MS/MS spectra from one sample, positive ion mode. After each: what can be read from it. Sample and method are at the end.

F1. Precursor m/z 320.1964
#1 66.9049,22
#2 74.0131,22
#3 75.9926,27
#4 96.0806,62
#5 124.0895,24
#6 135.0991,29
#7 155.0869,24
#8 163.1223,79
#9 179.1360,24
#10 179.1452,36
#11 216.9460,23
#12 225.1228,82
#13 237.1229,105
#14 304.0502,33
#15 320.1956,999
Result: Fragments with one fitting formula: 163.1223 C10H15N2+, 96.0806 C6H10N+. Candidate ion formulas, none certain: C17H26N3O3+ (score 0.24, explains 41%). Eluted at 6.4 min.

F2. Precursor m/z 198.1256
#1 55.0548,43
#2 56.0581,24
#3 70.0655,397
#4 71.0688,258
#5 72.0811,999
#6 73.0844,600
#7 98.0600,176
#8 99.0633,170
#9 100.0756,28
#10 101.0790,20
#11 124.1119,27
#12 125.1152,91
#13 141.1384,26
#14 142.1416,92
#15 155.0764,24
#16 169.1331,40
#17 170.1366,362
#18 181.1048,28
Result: Fragments with one fitting formula: 98.0600 C5H8NO+, 72.0811 C4H10N+, 70.0655 C4H8N+. Possible markers: 70.0655 (proline immonium). Eluted at 6.4 min.

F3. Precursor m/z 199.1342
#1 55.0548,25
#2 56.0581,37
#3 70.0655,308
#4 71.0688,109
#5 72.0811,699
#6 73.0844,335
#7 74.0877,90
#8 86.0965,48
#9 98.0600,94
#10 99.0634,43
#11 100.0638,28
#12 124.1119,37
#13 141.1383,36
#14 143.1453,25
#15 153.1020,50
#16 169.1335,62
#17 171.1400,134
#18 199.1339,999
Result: Mass differences fit CO to 171.1400. Fragments with one fitting formula: 124.1119 C8H14N+. Eluted at 6.4 min.

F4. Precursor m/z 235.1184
#1 57.0103,26
#2 59.9795,23
#3 71.9763,26
#4 82.0653,60 C5H8N+
#5 83.9121,26
#6 94.1089,24
#7 114.0912,228 C6H12NO+
#8 124.0633,33 C6H8N2O+•
#9 175.0980,68 C9H11N4+ loss of C2H4O2
#10 177.1130,34
#11 179.1361,45
#12 179.1450,34
#13 200.8187,27
#14 203.0924,147 C10H11N4O+ loss of CH4O
#15 204.1000,160 C10H12N4O+•
#16 205.1082,227 C10H13N4O+ loss of CH2O
#17 235.1184,999 C11H15N4O2+ (precursor)
Result: Ion formula probably C11H15N4O2+. Eluted at 6.5 min.
Possible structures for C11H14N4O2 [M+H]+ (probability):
  0.13 epirizole, COc1cc(C)nc(-n2nc(C)cc2OC)n1
  0.04 COC1Nc2nccnc2C(=O)N2CCCC12
  0.83 not listed

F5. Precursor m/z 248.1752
#1 75.9959,37
#2 84.0809,487 C5H10N+
#3 94.0908,38
#4 100.0756,698 C5H10NO+
#5 101.0597,46
#6 118.0861,104
#7 135.1047,38
#8 144.1015,86
#9 155.0892,38
#10 165.1018,999 C9H13N2O+ loss of C5H9N
#11 179.0816,37
#12 179.1226,38
#13 179.1307,47
#14 179.8688,47
#15 208.0072,36
#16 226.0094,53
#17 230.1379,47
#18 248.1751,127 C14H22N3O+ (precursor)
Result: C14H22N3O+; most likely C14H21N3O as [M+H]+. No structure assigned. Eluted at 6.5 min.
Possible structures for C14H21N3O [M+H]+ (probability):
  0.16 3-pyrrolidin-1-yl-5-[[(2S)-pyrrolidin-2-yl]methoxy]pyridine, c1ncc(N2CCCC2)cc1OCC1CCCN1
  0.84 not listed

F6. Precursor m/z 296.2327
#1 61.0067,25
#2 86.0965,367 C5H12N+
#3 94.0634,34
#4 94.0676,42
#5 94.0712,30
#6 124.0050,31
#7 155.0920,34
#8 176.2020,30
#9 179.8738,31
#10 207.8015,26
#11 211.1436,460 C11H19N2O2+ loss of C5H11N
#12 235.9168,25
#13 292.1239,28
#14 296.2327,999 C16H30N3O2+ (precursor)
Result: C16H30N3O2+; most likely C16H29N3O2 as [M+H]+. No structure assigned. Eluted at 6.5 min.

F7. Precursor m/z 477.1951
#1 71.0371,45
#2 85.8659,48
#3 102.8938,40
#4 155.0992,43
#5 179.1062,53 C11H15O2+
#6 179.1313,51
#7 179.1410,45 C10H20NaO+
#8 224.8456,74
#9 235.0678,105
#10 237.1201,231 C10H18N2NaO3+
#11 263.0626,85
#12 281.0756,46 C12H13N2O6+
#13 286.0200,38
#14 304.0484,90
#15 330.9678,44
#16 335.8411,42
#17 378.1256,275 C15H21N3NaO7+ loss of C5H9NO
#18 477.1943,999 C20H30N4NaO8+ (precursor)
Result: C20H30N4NaO8+; most likely C20H30N4O8 as [M+Na]+. No structure assigned. This ion alone may not settle the call. Eluted at 6.5 min.

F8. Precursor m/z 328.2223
#1 70.0655,163 C4H8N+
#2 72.0810,164 C4H10N+
#3 86.0965,576 C5H12N+
#4 92.9539,47
#5 94.0977,45
#6 116.0703,999 C5H10NO2+
#7 116.9018,47
#8 124.0443,47
#9 155.0854,46 C12H11+
#10 173.0918,43 C7H13N2O3+
#11 179.0776,51
#12 179.1046,54
#13 179.1263,70
#14 179.1351,58
#15 185.1642,391 C10H21N2O+
#16 213.1594,365 C11H21N2O2+
#17 228.2600,63
#18 304.0493,52
Result: [M+H]+ of C16H29N3O4; a weak lead is Leu-Val-Pro, CC(C)CC(N)C(=O)NC(C(=O)N1CCCC1C(=O)O)C(C)C or something close to it. Eluted at 6.5 min.
Possible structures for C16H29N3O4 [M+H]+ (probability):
  0.10 Ile-Val-Pro, CCC(C)C(N)C(=O)NC(C(=O)N1CCCC1C(=O)O)C(C)C
  0.08 Val-Ile-Pro, CCC(C)C(NC(=O)C(N)C(C)C)C(=O)N1CCCC1C(=O)O
  0.06 Leu-Val-Pro, CC(C)CC(N)C(=O)NC(C(=O)N1CCCC1C(=O)O)C(C)C
  0.04 Val-Leu-Pro, CC(C)CC(NC(=O)C(N)C(C)C)C(=O)N1CCCC1C(=O)O
  0.72 not listed

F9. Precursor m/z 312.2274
#1 70.0655,93 C4H8N+
#2 96.0807,59 C6H10N+
#3 97.0759,176 C5H9N2+
#4 98.0963,70 C6H12N+
#5 100.0756,999 C5H10NO+
#6 112.1117,54 C7H14N+
#7 116.0704,180 C5H10NO2+
#8 124.0379,41
#9 155.0810,54 C7H11N2O2+
#10 169.1330,142 C9H17N2O+
#11 179.1165,57 C10H15N2O+
#12 196.1329,81 C11H18NO2+
#13 197.1284,179 C10H17N2O2+
#14 199.1072,631 C9H15N2O3+
#15 211.0829,41
#16 257.1454,42
#17 304.0443,51
#18 312.2271,848 C16H30N3O3+ (precursor)
Result: Ion formula probably C16H30N3O3+. Eluted at 6.6 min.

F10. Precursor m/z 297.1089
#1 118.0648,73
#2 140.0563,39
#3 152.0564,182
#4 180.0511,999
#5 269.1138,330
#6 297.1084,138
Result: Mass differences fit CO to 269.1138. Fragments with one fitting formula: 118.0648 C8H8N+. Eluted at 6.6 min.

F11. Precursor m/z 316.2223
#1 55.0547,35
#2 72.0811,999 C4H10N+
#3 85.8651,26
#4 86.0965,406 C5H12N+
#5 116.0702,26
#6 124.1229,26
#7 130.0649,68 C9H8N+
#8 155.0724,28
#9 171.1488,654 C9H19N2O+
#10 199.1436,423 C10H19N2O2+
#11 199.1800,197 C11H23N2O+
#12 203.1381,33
#13 217.1540,71 C10H21N2O3+ loss of C5H9NO
#14 224.1295,47
#15 227.1745,74 C12H23N2O2+ loss of C3H7NO2
#16 296.6840,25
#17 304.0458,51
#18 316.2216,50 C15H30N3O4+ (precursor)
Result: [M+H]+ of C15H29N3O4; a weak lead is CC(C)C(N)C(=O)NC(C(=O)NC(C(=O)O)C(C)C)C(C)C or something close to it. Eluted at 6.6 min.
Possible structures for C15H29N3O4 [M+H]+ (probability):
  0.69 CC(C)C(N)C(=O)NC(C(=O)NC(C(=O)O)C(C)C)C(C)C
  0.31 not listed

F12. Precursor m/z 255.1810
#1 98.0964,28
#2 155.0758,15
#3 195.1488,699 C11H19N2O+ loss of CH4N2O
#4 196.1328,400 C11H18NO2+ loss of CH5N3
#5 213.1595,33 C11H21N2O2+ loss of CH2N2
#6 255.1811,999 C12H23N4O2+ (precursor)
Result: C12H23N4O2+; most likely C12H22N4O2 as [M+H]+. No structure assigned. Eluted at 6.7 min.

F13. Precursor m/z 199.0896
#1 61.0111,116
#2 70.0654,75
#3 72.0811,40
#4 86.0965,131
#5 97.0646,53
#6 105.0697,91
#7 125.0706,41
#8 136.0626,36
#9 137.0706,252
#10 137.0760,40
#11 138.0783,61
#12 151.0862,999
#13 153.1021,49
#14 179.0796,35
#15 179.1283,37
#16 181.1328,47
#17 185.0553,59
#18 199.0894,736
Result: Mass differences fit CH4S to 151.0862. Candidate ion formulas, none certain: C9H15N2OS+ (score 0.50, explains 65%). If right, neutral C9H14N2OS, [M+H]+. Under C9H15N2OS+: fragment formulas: 153.1021 C8H13N2O+, 151.0862 C8H11N2O+, 137.0706 C7H9N2O+, 125.0706 C6H9N2O+, 105.0697 C8H9+, 97.0646 C6H9O+, 86.0965 C5H12N+, 72.0811 C4H10N+, 70.0654 C4H8N+, 61.0111 C2H5S+. Eluted at 6.7 min.

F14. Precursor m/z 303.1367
#1 61.0111,141 C2H5S+
#2 95.0604,71 C5H7N2+
#3 123.0550,31
#4 130.0648,34
#5 131.0681,42
#6 144.1019,43 C7H14NO2+
#7 171.0582,53 C7H11N2OS+
#8 209.1280,325 C11H17N2O2+ loss of C2H6O2S
#9 225.1229,23
#10 237.1228,63 C12H17N2O3+ loss of CH6OS
#11 285.1259,999 C13H21N2O3S+ loss of H2O
#12 303.1362,242 C13H23N2O4S+ (precursor)
Result: C13H23N2O4S+; most likely C13H22N2O4S as [M+H]+. No structure assigned. Eluted at 6.7 min.

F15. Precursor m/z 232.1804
#1 72.0811,125 C4H10N+
#2 73.0382,17
#3 84.0809,44 C5H10N+
#4 85.8640,20
#5 87.0441,56
#6 96.0806,54 C6H10N+
#7 115.0386,58
#8 118.0858,61
#9 137.1069,32 C8H13N2+ loss of C6H9N
#10 149.1070,313 C9H13N2+ loss of C5H9N
#11 168.1015,171
#12 179.1190,17
#13 179.8533,22
#14 186.1123,26
#15 196.0959,16
#16 214.1069,21
#17 228.2356,20
#18 232.1803,999 C14H22N3+ (precursor)
Result: Ion formula probably C14H22N3+. Eluted at 6.7 min.

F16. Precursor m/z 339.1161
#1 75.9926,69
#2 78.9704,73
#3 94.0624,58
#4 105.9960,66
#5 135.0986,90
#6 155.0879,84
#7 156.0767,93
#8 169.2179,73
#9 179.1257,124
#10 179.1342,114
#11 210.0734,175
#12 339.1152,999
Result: Ion formula C13H20N2NaO7+; adduct and structure open. This ion alone may not settle the call. Eluted at 6.7 min.

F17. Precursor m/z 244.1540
#1 58.9554,44
#2 68.9259,61
#3 75.9917,56
#4 96.0807,999 C6H10N+
#5 97.0647,385 C6H9O+
#6 100.0755,65 C5H10NO+
#7 135.0956,71
#8 187.1658,45
#9 188.9347,47
#10 203.7880,47
#11 209.1553,54
#12 226.1432,505 C12H20NO3+ loss of H2O
#13 244.1544,353 C12H22NO4+ (precursor)
Result: Ion formula probably C12H22NO4+. Eluted at 6.7 min.

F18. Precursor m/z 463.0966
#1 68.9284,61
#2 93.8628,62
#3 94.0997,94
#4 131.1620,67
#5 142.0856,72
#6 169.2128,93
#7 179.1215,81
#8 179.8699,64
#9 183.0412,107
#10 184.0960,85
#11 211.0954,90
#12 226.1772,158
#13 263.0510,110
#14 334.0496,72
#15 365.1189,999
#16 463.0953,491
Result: Mass differences fit H3PO4 to 365.1189. Fragments with one fitting formula: 142.0856 C7H12NO2+. Eluted at 6.8 min.

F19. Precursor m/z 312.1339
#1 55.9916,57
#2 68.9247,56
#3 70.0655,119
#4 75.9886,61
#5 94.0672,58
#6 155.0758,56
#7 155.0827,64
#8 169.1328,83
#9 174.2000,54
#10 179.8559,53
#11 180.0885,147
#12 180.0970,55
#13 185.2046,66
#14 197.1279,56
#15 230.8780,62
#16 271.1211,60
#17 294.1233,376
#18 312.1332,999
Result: Mass differences fit H2O to 294.1233. Eluted at 6.8 min.

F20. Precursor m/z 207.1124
#1 52.9770,17
#2 69.0444,20 C3H5N2+
#3 70.0654,220 C4H8N+
#4 71.0688,127
#5 75.9960,18
#6 94.0711,17
#7 94.0752,24
#8 99.1008,19
#9 107.8622,22
#10 136.0757,21 C8H10NO+ loss of C3H5NO
#11 151.1469,20
#12 153.0379,21
#13 194.8197,22
#14 207.1122,999 C11H15N2O2+ (precursor)
Result: C11H15N2O2+; most likely C11H14N2O2 as [M+H]+. No structure assigned. Eluted at 6.8 min.

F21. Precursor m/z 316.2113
#1 62.0605,84 C2H8NO+
#2 81.0700,43 C6H9+
#3 84.0809,30
#4 86.0965,45 C5H12N+
#5 102.0912,999 C5H12NO+
#6 115.0388,42 C5H7O3+
#7 123.1165,220 C9H15+
#8 128.1068,32
#9 142.8525,22
#10 199.1800,25
#11 316.2110,490 C16H30NO5+ (precursor)
Result: C16H30NO5+; most likely C16H29NO5 as [M+H]+. No structure assigned. Eluted at 6.8 min.
Possible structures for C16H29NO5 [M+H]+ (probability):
  0.11 COC(=O)CCC(=O)OCCN1C(C)(C)CC(O)CC1(C)C
  0.03 CC1(C)CC(OC(=O)CCCC(=O)O)CC(C)(C)N1CCO (in silico)
  0.03 COC(=O)CCC(=O)OC1CC(C)(C)N(CCO)C(C)(C)C1 (in silico)
  0.83 not listed

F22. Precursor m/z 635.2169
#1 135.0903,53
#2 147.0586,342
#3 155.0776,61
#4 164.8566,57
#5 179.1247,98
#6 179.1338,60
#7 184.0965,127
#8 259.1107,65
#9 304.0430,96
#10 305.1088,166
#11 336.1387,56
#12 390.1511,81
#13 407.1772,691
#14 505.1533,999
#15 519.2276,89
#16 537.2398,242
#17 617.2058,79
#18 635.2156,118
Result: Mass differences fit H3PO4 to 537.2398. Eluted at 6.9 min.

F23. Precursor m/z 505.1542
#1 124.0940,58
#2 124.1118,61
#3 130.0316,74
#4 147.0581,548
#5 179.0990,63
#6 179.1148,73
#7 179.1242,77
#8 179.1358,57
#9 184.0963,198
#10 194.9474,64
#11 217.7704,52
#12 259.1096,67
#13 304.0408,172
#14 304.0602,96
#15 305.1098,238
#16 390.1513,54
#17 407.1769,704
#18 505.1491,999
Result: Mass differences fit H3PO4 to 407.1769. Fragments with one fitting formula: 124.1118 C8H14N+. Eluted at 6.9 min.

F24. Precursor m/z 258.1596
#1 72.0448,24 C3H6NO+
#2 72.0810,45 C4H10N+
#3 85.1194,20
#4 85.8763,26
#5 96.0806,63 C6H10N+
#6 98.0963,77 C6H12N+
#7 114.0911,172 C6H12NO+
#8 123.0913,74 C7H11N2+
#9 134.0960,69 C9H12N+
#10 145.0757,120 C9H9N2+
#11 155.0818,22
#12 173.1709,25
#13 179.0681,28
#14 179.1399,22
#15 180.8295,20
#16 188.7926,26
#17 199.1226,61 C13H15N2+ loss of C2H5NO
#18 258.1592,999 C15H20N3O+ (precursor)
Result: C15H20N3O+; most likely C15H19N3O as [M+H]+. No structure assigned. Eluted at 6.9 min.
Possible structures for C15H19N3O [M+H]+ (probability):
  0.11 N-[4-(5-phenylimidazol-1-yl)butyl]acetamide, CC(=O)NCCCCn1cncc1-c1ccccc1
  0.89 not listed

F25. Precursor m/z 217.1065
#1 55.0548,93 C4H7+
#2 72.0811,58
#3 83.0493,170 C5H7O+
#4 85.0651,61 C5H9O+
#5 86.0965,58
#6 89.0597,149 C4H9O2+
#7 97.0761,90
#8 101.0593,187 C5H9O2+
#9 105.0333,50 C7H5O+
#10 111.0438,775 C6H7O2+
#11 129.0543,102 C6H9O3+ loss of C4H8O2
#12 129.8945,46
#13 155.0699,999 C8H11O3+ loss of C2H6O2
#14 173.0804,797 C8H13O4+ loss of C2H4O
#15 179.0777,48
#16 179.1155,42
#17 199.0958,76 C10H15O4+ loss of H2O
#18 217.1064,520 C10H17O5+ (precursor)
Result: [M+H]+ of C10H16O5; a weak lead is Lactone G (AA-DEG), O=C1CCCCC(=O)OCCOCCO1 or something close to it. Eluted at 6.9 min.
Possible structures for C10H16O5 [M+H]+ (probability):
  0.30 Lactone G (AA-DEG), O=C1CCCCC(=O)OCCOCCO1
  0.70 not listed

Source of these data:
Study design: Untargeted comparative metabolomics of C. elegans wild type and hacl-1 alpha-oxidation mutants, including citronellic acid supplementation and cyclopropane-lipid-deficient bacterial diet. These runs are pooled samples used for MS/MS acquisition.
This injection: method: positive ionization, MS/MS, C18 HPLC-HRMS; run type: pooled QC
Data set: Comparative metabolomics with Metaboseek reveals functions of peroxisomal alpha-oxidation in C. elegans
